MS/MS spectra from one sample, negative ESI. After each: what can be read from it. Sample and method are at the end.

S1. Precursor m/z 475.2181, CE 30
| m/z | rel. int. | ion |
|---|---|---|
| 57.034 | 27 | C3H5O- |
| 59.014 | 100 | C2H3O2- |
| 97.066 | 31 | C6H9O- |
| 150.981 | 25 |  |
| 161.044 | 24 |  |
| 415.237 | 27 |  |
Interpretation: Best ion formula, uncertain: C22H35O11-. This ion alone may not settle the call. (p = 0.69) The spectrum may be mixed. Retention time: 9.0 min.

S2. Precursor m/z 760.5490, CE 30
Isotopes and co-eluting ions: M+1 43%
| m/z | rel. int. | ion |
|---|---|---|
| 113.098 | 3 |  |
| 140.013 | 9 | C2H7NO4P- |
| 157.135 | 3 |  |
| 195.140 | 5 | C12H19O2- |
| 196.036 | 5 |  |
| 223.135 | 12 |  |
| 225.151 | 8 | C13H21O3- |
| 257.228 | 11 | C19H29- |
| 279.233 | 38 | C18H31O2- |
| 280.238 | 3 |  |
| 293.212 | 100 | C18H29O3- |
| 293.253 | 5 |  |
| 294.216 | 6 |  |
| 295.227 | 23 | C18H31O3- |
| 301.218 | 43 | C20H29O2- |
| 302.221 | 4 |  |
| 448.321 | 5 | C23H47NO5P- |
| 462.209 | 3 |  |
| 466.328 | 16 |  |
| 672.461 | 12 | C36H67NO8P- |
| 742.540 | 3 |  |
Interpretation: Tentatively the lipid PE O-36:2;O2 (C41H80NO9P, [M-H]-). (p = 0.60). Retention time: 8.9 min.

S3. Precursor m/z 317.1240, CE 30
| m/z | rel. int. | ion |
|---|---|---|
| 57.035 | 25 | C3H5O- |
| 59.014 | 100 | C2H3O2- |
| 87.009 | 39 | C3H3O3- |
| 99.045 | 76 | C5H7O2- |
| 113.062 | 19 | C6H9O2- |
| 259.119 | 14 | C12H19O6- |
| 262.974 | 19 |  |
| 266.310 | 14 |  |
| 317.123 | 16 | precursor |
Interpretation: Best ion formula, uncertain: C14H21O8-. (p = 0.57) The spectrum may be mixed. Retention time: 9.0 min.

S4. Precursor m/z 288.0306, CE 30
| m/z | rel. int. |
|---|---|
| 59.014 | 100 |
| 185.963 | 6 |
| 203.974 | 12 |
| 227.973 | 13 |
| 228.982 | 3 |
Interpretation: Formula candidates: C11H12Cl2N3O2-, score 0.09. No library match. The spectrum may be mixed. Retention time: 8.9 min.

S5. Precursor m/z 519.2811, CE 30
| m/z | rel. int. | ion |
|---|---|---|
| 59.014 | 100 | C2H3O2- |
| 97.066 | 33 | C6H9O- |
| 113.062 | 33 | C6H9O2- |
| 278.275 | 30 |  |
| 442.884 | 30 |  |
| 500.806 | 34 |  |
| 508.415 | 31 |  |
Interpretation: Best ion formula, uncertain: C25H43O11-. This ion alone may not settle the call. (p = 0.64) The spectrum may be mixed. Retention time: 9.0 min.

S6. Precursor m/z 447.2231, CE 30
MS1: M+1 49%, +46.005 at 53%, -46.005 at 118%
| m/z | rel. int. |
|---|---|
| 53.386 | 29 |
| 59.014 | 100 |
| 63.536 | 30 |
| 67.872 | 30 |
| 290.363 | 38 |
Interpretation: Ion formula C21H35O10-; adduct and structure open. A better scan would help confirm this. Much of the strong signal is not assigned to this ion. Retention time: 9.0 min.

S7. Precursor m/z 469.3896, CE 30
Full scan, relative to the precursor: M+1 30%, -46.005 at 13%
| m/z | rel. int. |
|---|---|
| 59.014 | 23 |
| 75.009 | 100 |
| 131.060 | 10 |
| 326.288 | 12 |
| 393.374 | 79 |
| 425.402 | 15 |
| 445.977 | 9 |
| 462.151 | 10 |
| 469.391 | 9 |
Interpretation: Formula candidates: C28H53O5-, score 0.89. If C28H53O5-: fragment formulas: 393.374 C26H49O2-, 75.009 C2H3O3-, 59.014 C2H3O2-. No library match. Retention time: 8.9 min.

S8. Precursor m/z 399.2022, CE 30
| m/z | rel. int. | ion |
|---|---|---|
| 59.014 | 100 | C2H3O2- |
| 59.071 | 22 |  |
| 86.895 | 24 |  |
| 87.009 | 27 | C3H3O3- |
| 146.011 | 24 |  |
| 179.778 | 25 |  |
| 203.036 | 25 |  |
Interpretation: Best ion formula, uncertain: C20H31O8-. (p = 0.65) The spectrum may be mixed. Retention time: 8.9 min.

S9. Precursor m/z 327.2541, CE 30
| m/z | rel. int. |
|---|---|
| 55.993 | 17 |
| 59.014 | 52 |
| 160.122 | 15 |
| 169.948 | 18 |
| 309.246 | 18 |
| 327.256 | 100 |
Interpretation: Ion formula C19H35O4-; adduct and structure open. The spectrum may be mixed. Retention time: 9.0 min.

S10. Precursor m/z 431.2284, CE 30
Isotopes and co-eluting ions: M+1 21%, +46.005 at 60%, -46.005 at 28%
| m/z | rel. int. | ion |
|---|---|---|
| 54.386 | 18 |  |
| 59.014 | 100 | C2H3O2- |
| 87.009 | 41 | C3H3O3- |
| 421.444 | 19 |  |
Interpretation: Best ion formula, uncertain: C21H35O9-. (p = 0.83). Retention time: 9.0 min.

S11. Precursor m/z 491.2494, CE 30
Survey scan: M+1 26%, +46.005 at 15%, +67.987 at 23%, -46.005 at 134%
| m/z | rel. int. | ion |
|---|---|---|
| 57.034 | 80 | C3H5O- |
| 59.014 | 100 | C2H3O2- |
| 87.008 | 79 | C3H3O3- |
| 220.215 | 57 |  |
| 253.284 | 57 |  |
| 322.828 | 72 |  |
| 340.271 | 58 |  |
Interpretation: Best ion formula, uncertain: C23H39O11-. A better scan would help confirm this. (p = 0.83). Retention time: 9.0 min.

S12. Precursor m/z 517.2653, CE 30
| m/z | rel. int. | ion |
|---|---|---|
| 59.014 | 100 | C2H3O2- |
| 85.479 | 36 |  |
| 172.907 | 37 |  |
Interpretation: Best ion formula, uncertain: C25H41O11-. A better scan would help confirm this. (p = 0.77) The spectrum may be mixed. Retention time: 9.0 min.

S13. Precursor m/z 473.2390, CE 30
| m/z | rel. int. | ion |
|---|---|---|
| 57.035 | 17 | C3H5O- |
| 59.014 | 100 | C2H3O2- |
| 140.147 | 14 |  |
| 141.020 | 13 | C6H5O4- |
| 143.072 | 19 | C7H11O3- |
| 220.927 | 14 |  |
| 229.048 | 15 |  |
| 299.861 | 16 |  |
| 417.037 | 15 |  |
| 418.076 | 14 |  |
Interpretation: Best ion formula, uncertain: C23H37O10-. This ion alone may not settle the call. (p = 0.69) The spectrum may be mixed. Retention time: 8.9 min.

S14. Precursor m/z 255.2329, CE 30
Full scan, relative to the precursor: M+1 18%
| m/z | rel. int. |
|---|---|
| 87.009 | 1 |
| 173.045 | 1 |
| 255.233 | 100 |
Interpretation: Best ion formula, uncertain: C16H31O2-. A better scan would help confirm this. Retention time: 9.0 min.

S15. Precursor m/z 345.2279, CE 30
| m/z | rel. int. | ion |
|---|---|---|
| 57.035 | 14 | C3H5O- |
| 59.014 | 100 | C2H3O2- |
| 73.030 | 17 | C3H5O2- |
| 87.009 | 24 | C3H3O3- |
| 89.025 | 12 | C3H5O3- |
| 113.061 | 15 | C6H9O2- |
| 156.136 | 14 |  |
Interpretation: Best ion formula, uncertain: C18H33O6-. (p = 0.85) The spectrum may be mixed. Retention time: 9.0 min.

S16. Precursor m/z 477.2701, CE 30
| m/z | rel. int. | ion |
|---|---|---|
| 59.014 | 100 | C2H3O2- |
| 97.066 | 38 | C6H9O- |
| 113.061 | 21 | C6H9O2- |
| 176.182 | 19 |  |
| 192.218 | 20 |  |
| 464.079 | 17 |  |
Interpretation: Best ion formula, uncertain: C23H41O10-. This ion alone may not settle the call. (p = 0.86) The spectrum may be mixed. Retention time: 9.0 min.

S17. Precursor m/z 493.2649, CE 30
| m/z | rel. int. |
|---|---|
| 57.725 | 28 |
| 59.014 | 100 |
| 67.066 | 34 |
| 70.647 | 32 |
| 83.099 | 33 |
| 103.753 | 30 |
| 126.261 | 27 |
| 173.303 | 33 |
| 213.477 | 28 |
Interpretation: Best ion formula, uncertain: C23H41O11-. This ion alone may not settle the call. Much of the strong signal is not assigned to this ion. The spectrum may be mixed. Retention time: 8.9 min.

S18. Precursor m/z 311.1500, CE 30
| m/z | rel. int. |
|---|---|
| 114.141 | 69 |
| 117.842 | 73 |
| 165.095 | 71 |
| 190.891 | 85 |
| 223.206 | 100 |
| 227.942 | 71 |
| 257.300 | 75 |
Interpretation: Best ion formula, uncertain: C16H23O6-. This ion alone may not settle the call. The spectrum may be mixed. Retention time: 9.0 min.

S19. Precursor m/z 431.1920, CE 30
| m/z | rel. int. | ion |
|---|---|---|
| 59.014 | 100 | C2H3O2- |
| 68.047 | 19 |  |
| 79.958 | 18 |  |
| 87.009 | 50 | C3H3O3- |
Interpretation: Best ion formula, uncertain: C20H31O10-. (p = 0.86) The spectrum may be mixed. Retention time: 9.0 min.

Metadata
Source: Caenorhabditis elegans
Instrument: Thermo Orbitrap ID-X Tribrid
Preparation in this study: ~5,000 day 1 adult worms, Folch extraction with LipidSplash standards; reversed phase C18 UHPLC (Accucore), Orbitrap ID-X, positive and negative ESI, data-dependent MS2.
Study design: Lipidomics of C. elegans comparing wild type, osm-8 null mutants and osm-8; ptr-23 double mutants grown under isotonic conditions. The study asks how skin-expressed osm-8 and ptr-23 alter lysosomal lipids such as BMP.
This injection: method: negative mode lipidomics, C18; time: day 1 adult; genotype: osm-8(dr170) ptr-23(dr180) double mutant; medium: NGM plates with OP50, 51 mM NaCl; material: whole worms (day 1 adults)
Project: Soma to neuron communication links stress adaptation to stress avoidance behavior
